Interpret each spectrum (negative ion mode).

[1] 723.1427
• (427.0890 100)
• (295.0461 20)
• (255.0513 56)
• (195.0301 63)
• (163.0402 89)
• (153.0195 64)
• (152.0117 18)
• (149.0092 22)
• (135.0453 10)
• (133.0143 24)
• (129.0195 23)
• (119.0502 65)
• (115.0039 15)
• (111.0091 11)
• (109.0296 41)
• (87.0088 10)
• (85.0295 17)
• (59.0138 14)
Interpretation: Tentative formulas, best first: C31H31O20- 0.56; C42H28O10P- 0.18. Top candidate: [M-H]- of C31H32O20. If C31H31O20-: main product ions: 427.0890 C18H19O12-, 295.0461 C13H11O8-, 255.0513 C11H11O7-, 195.0301 C9H7O5-, 163.0402 C9H7O3-, 153.0195 C7H5O4-, 149.0092 C4H5O6-, 135.0453 C8H7O2-, 133.0143 C4H5O5-, 129.0195 C5H5O4-, 119.0502 C8H7O-, 115.0039 C4H3O4-, 111.0091 C5H3O3-, 109.0296 C6H5O2-, 87.0088 C3H3O3-, 85.0295 C4H5O2-, 59.0138 C2H3O2-. CE 27.5.

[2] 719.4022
• (675.4123 28) <C38H59O10->
• (633.4006 44) <C36H57O9->
• (615.3892 18) <C36H55O8->
• (483.4138 3)
• (471.3577 4)
• (439.3233 8) <C29H43O3->
• (236.1071 3)
• (221.1569 3)
• (113.0245 12) <C5H5O3->
• (101.0244 23) <C4H5O3->
• (99.0089 3)
• (92.1013 7)
• (89.0244 4) <C3H5O3->
• (85.0297 12) <C4H5O2->
• (83.0142 4)
• (73.0296 9) <C3H5O2->
• (71.0137 22) <C3H3O2->
• (59.0138 100) <C2H3O2->
Interpretation: C39H59O12-; most likely C39H60O12 as [M-H]-. No structure assigned. (p = 0.81). CE 27.5.

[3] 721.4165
• (721.4102 41) <C39H61O12- precursor>
• (461.2052 5)
• (443.1937 4)
• (277.2174 76) <C18H29O2->
• (253.0938 4) <C9H17O8->
• (225.1139 34) <C12H17O4->
• (207.1028 100) <C12H15O3->
• (181.1240 5) <C11H17O2->
• (163.1131 22) <C11H15O->
• (135.0814 4) <C9H11O->
• (109.0659 32) <C7H9O->
• (101.0246 5) <C4H5O3->
• (97.0296 5) <C5H5O2->
• (89.0245 4) <C3H5O3->
• (80.9654 14)
• (78.9592 5)
• (71.0141 5) <C3H3O2->
• (59.0140 17) <C2H3O2->
Interpretation: Tentative composition C39H61O12-. (p = 0.58). CE 27.5.

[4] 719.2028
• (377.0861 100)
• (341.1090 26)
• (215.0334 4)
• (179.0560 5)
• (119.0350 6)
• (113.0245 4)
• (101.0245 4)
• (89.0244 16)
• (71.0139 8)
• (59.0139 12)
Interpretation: Small ions: 119.0350 C4H7O4-, 89.0244 C3H5O3-, 71.0139 C3H3O2-, 59.0139 C2H3O2-. Tentative formulas, best first: C43H31N2O9- 0.10. CE 27.5.

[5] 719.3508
• (719.3495 25) <C34H55O16- precursor>
• (687.3246 83) <C33H51O15->
• (675.4158 6)
• (543.1727 7)
• (227.1293 7) <C12H19O4->
• (221.0826 8) <C12H13O4->
• (209.1187 81) <C12H17O3->
• (197.1186 100) <C11H17O3->
• (179.1080 11) <C11H15O2->
• (161.0973 7) <C11H13O->
• (113.0246 9) <C5H5O3->
• (101.0242 13) <C4H5O3->
• (89.0245 7) <C3H5O3->
• (85.0297 8) <C4H5O2->
• (83.0505 6) <C5H7O->
• (71.0138 17) <C3H3O2->
• (61.9884 7)
• (59.0138 33) <C2H3O2->
Interpretation: Tentative composition C34H55O16-. (p = 0.59). CE 27.5.

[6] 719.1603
• (341.0882 33) <C15H17O9->
• (179.0350 100) <C9H7O4->
• (161.0245 3)
• (135.0453 70) <C8H7O2->
Interpretation: Tentative composition C36H31O16-. (p = 0.82). CE 27.5.

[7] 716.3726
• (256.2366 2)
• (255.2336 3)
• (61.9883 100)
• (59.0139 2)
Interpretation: Tentative formulas, best first: C42H55NO7P- 0.32. CE 27.5.

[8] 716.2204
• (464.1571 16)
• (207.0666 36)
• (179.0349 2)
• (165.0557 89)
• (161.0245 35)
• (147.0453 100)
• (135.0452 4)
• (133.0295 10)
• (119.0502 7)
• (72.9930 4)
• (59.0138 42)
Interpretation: Tentative formulas, best first: C34H38NO16- 0.65. Top candidate: [M-H]- of C34H39NO16. If C34H38NO16-: assigned ions: 464.1571 C22H26NO10-, 207.0666 C11H11O4-, 165.0557 C9H9O3-, 161.0245 C9H5O3-, 147.0453 C9H7O2-, 133.0295 C8H5O2-, 119.0502 C8H7O-, 72.9930 C2HO3-, 59.0138 C2H3O2-. CE 27.5.

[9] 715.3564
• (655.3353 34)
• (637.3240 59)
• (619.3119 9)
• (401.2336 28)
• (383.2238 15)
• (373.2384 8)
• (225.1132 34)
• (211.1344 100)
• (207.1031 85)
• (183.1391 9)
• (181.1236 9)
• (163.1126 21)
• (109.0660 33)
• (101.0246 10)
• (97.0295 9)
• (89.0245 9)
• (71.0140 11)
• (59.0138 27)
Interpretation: Mass differences fit C2H4O2 to 655.3353. Small ions: 163.1126 C11H15O-, 109.0660 C7H9O-, 101.0246 C4H5O3-, 97.0295 C5H5O2-, 89.0245 C3H5O3-, 71.0140 C3H3O2-, 59.0138 C2H3O2-. Tentative formulas, best first: C35H55O15- 0.33. CE 27.5.

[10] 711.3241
• (711.3232 63) <C35H51O15- precursor>
• (693.3110 5) <C35H49O14->
• (667.3824 4)
• (651.4082 4)
• (477.1995 4)
• (241.1091 5) <C12H17O5->
• (197.1185 100) <C11H17O3->
• (189.1283 6) <C13H17O->
• (179.1078 4)
• (135.0818 15) <C9H11O->
• (125.0242 3)
• (101.0244 4) <C4H5O3->
• (89.0244 4) <C3H5O3->
• (85.0295 5) <C4H5O2->
• (84.0215 8)
• (71.0139 10) <C3H3O2->
• (69.0346 6) <C4H5O->
• (59.0139 23) <C2H3O2->
Interpretation: Tentative composition C35H51O15-. (p = 0.83). CE 27.5.

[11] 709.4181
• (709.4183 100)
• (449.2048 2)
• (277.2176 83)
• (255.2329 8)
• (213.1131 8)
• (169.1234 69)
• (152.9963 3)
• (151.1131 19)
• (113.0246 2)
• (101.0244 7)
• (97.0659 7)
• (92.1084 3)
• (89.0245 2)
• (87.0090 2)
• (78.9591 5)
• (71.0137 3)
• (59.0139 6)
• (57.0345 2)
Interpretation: Small ions: 169.1234 C10H17O2-, 151.1131 C10H15O-, 101.0244 C4H5O3-, 97.0659 C6H9O-, 59.0139 C2H3O2-. Tentative formulas, best first: C39H57N4O8- 0.11. CE 27.5.

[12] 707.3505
• (415.1451 11) <C15H27O13->
• (397.1352 15) <C15H25O12->
• (291.1970 100) <C18H27O3->
• (207.1022 3)
• (195.1383 4)
• (161.0450 4)
• (152.9961 3)
• (125.0244 5) <C6H5O3->
• (119.0348 4) <C4H7O4->
• (113.0246 11) <C5H5O3->
• (111.0816 14) <C7H11O->
• (101.0246 22) <C4H5O3->
• (89.0243 29) <C3H5O3->
• (85.0297 5) <C4H5O2->
• (78.9593 5)
• (71.0139 28) <C3H3O2->
• (61.9886 5)
• (59.0139 64) <C2H3O2->
Interpretation: Tentative composition C33H55O16-. (p = 0.59). CE 27.5.

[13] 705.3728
• (253.0936 4) <C9H17O8->
• (227.1294 10) <C12H19O4->
• (209.1186 100) <C12H17O3->
• (165.1288 3)
• (163.1127 5) <C11H15O->
• (101.0242 4)
• (89.0245 2)
• (83.0503 5) <C5H7O->
• (71.0137 3)
• (59.0138 5) <C2H3O2->
Interpretation: Tentative composition C34H57O15-. (p = 0.51). CE 27.5.

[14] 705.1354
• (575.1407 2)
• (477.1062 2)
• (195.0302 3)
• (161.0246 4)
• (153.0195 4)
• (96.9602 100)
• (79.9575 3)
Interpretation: Tentative formulas, best first: C28H33O19S- 0.60. Top candidate: [M-H]- of C28H34O19S. CE 27.5.

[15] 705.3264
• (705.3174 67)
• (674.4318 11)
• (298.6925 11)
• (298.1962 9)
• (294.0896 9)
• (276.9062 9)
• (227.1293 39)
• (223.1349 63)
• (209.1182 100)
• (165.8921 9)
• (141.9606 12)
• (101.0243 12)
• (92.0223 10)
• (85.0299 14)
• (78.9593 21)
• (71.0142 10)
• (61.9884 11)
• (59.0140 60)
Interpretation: Small ions: 101.0243 C4H5O3-, 85.0299 C4H5O2-, 71.0142 C3H3O2-, 59.0140 C2H3O2-. CE 27.5.

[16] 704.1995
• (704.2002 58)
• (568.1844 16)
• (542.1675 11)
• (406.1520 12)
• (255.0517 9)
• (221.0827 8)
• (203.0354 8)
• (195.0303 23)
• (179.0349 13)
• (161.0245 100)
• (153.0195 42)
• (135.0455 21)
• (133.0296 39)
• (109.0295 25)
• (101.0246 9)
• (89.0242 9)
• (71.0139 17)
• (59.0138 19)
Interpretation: Small ions: 109.0295 C6H5O2-, 101.0246 C4H5O3-, 89.0242 C3H5O3-, 71.0139 C3H3O2-, 59.0138 C2H3O2-. Tentative formulas, best first: C36H34NO14- 0.31. CE 27.5.

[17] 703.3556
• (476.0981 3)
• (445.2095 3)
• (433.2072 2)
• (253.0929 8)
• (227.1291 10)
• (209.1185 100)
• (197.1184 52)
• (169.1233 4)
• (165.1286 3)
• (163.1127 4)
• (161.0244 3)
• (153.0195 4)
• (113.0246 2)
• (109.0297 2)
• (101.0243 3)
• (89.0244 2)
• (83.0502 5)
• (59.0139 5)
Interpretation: Tentative formulas, best first: C34H55O15- 0.69. If C34H55O15-: fragments: 253.0929 C9H17O8-, 227.1291 C12H19O4-, 209.1185 C12H17O3-, 197.1184 C11H17O3-, 169.1233 C10H17O2-, 163.1127 C11H15O-, 153.0195 C7H5O4-, 83.0502 C5H7O-, 59.0139 C2H3O2-. CE 27.5.

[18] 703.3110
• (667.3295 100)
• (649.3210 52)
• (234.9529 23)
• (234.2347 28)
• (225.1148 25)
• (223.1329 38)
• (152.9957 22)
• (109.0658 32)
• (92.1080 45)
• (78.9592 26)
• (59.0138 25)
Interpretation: Small ions: 109.0658 C7H9O-, 59.0138 C2H3O2-. CE 27.5.

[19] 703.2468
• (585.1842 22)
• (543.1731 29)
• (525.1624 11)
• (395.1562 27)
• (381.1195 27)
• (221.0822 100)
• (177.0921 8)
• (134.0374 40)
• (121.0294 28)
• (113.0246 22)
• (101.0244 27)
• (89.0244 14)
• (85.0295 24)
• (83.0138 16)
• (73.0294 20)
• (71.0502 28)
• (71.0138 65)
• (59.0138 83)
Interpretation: Tentative formulas, best first: C31H43O18- 0.64. If C31H43O18-: fragment formulas: 585.1842 C26H33O15-, 543.1731 C24H31O14-, 525.1624 C24H29O13-, 395.1562 C16H27O11-, 381.1195 C18H21O9-, 221.0822 C12H13O4-, 177.0921 C11H13O2-, 121.0294 C7H5O2-, 113.0246 C5H5O3-, 101.0244 C4H5O3-, 89.0244 C3H5O3-, 85.0295 C4H5O2-, 83.0138 C4H3O2-, 73.0294 C3H5O2-, 71.0502 C4H7O-, 71.0138 C3H3O2-, 59.0138 C2H3O2-. CE 27.5.

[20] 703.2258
• (671.2002 28) <C33H35O15->
• (573.1626 50) <C28H29O13->
• (529.1341 14) <C26H25O12->
• (513.1410 30) <C26H25O11->
• (469.1149 17) <C24H21O10->
• (297.0624 14) <C13H13O8->
• (273.0776 17) <C15H13O5->
• (257.0823 21) <C15H13O4->
• (255.0510 39) <C11H11O7->
• (231.1022 15) <C14H15O3->
• (231.0668 30) <C13H11O4->
• (215.0718 36) <C13H11O3->
• (195.0301 93) <C9H7O5->
• (187.0766 92) <C12H11O2->
• (172.0530 18) <C11H8O2-•>
• (153.0195 100) <C7H5O4->
• (152.0117 25) <C7H4O4-•>
• (109.0296 73) <C6H5O2->
Interpretation: Tentative composition C34H39O16-. (p = 0.59). CE 27.5.

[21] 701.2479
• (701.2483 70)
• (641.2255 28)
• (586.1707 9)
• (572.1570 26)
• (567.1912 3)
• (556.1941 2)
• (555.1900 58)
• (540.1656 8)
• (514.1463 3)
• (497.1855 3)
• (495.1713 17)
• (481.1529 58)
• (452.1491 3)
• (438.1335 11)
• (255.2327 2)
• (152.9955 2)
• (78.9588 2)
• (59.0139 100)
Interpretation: Mass differences fit C6H10O4 to 555.1900. Tentative formulas, best first: C33H38FN4O12- 0.81. Top candidate: [M-H]- of C33H39FN4O12. If C33H38FN4O12-: peaks explained: 641.2255 C31H34FN4O10-, 495.1713 C30H24FN2O4-, 59.0139 C2H3O2-. CE 27.5.

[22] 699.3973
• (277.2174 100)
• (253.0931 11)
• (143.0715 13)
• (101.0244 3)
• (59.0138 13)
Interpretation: Tentative formulas, best first: C36H59O13- 0.54; C37H55N4O9- 0.15. If C36H59O13-: peaks explained: 277.2174 C18H29O2-, 253.0931 C9H17O8-, 143.0715 C7H11O3-, 59.0138 C2H3O2-. CE 27.5.

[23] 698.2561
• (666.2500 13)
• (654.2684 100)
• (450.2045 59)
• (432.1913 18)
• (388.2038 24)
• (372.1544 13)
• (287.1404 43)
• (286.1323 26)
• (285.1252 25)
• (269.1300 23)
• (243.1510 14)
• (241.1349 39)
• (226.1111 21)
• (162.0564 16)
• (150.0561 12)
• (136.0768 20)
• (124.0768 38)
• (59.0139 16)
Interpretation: Mass differences fit CO2 to 654.2684. Small ions: 136.0768 C8H10NO-, 124.0768 C7H10NO-, 59.0139 C2H3O2-. Tentative formulas, best first: C34H40N3O13- 0.19. CE 27.5.

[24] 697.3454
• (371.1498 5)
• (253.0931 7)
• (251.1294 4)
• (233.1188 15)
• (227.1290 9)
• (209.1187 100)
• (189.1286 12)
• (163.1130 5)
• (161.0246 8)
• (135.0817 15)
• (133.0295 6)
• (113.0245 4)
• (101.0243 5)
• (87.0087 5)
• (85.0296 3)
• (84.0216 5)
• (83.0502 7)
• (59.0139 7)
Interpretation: Small ions: 135.0817 C9H11O-, 83.0502 C5H7O-, 59.0139 C2H3O2-. Tentative formulas, best first: C35H53O14- 0.29. CE 27.5.

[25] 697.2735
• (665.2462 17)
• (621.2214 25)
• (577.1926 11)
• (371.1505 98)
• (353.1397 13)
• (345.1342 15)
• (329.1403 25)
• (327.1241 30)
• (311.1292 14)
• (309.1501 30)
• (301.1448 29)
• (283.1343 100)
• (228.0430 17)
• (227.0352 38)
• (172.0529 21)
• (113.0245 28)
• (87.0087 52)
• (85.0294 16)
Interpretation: Small ions: 113.0245 C5H5O3-, 87.0087 C3H3O3-, 85.0294 C4H5O2-. Tentative formulas, best first: C33H45O16- 0.33. CE 27.5.

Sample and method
Study organism: Alsophila spinulosa
MS platform: Q Exactive
Project: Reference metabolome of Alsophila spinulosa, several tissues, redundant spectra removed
